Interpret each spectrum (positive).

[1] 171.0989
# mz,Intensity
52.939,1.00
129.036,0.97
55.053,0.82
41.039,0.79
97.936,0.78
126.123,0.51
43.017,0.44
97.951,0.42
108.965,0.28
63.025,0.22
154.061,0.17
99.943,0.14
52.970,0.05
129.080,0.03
Low-mass fragments fit 55.053 C4H7+.

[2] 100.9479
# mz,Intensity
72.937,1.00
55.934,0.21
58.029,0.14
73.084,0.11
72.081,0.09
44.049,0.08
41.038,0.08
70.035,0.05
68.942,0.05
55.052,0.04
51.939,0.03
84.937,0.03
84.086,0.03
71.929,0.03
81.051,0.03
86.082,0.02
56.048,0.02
Likely inorganic or metal-containing ion.

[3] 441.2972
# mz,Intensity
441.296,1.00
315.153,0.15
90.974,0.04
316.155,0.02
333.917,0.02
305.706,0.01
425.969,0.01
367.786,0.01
C26H42NaO4+; most likely C26H42O4 as [M+Na]+. No structure assigned.

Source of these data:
Organism or sample type: Homo sapiens
Mass spectrometer: 6545 Q-TOF LC/MS
Study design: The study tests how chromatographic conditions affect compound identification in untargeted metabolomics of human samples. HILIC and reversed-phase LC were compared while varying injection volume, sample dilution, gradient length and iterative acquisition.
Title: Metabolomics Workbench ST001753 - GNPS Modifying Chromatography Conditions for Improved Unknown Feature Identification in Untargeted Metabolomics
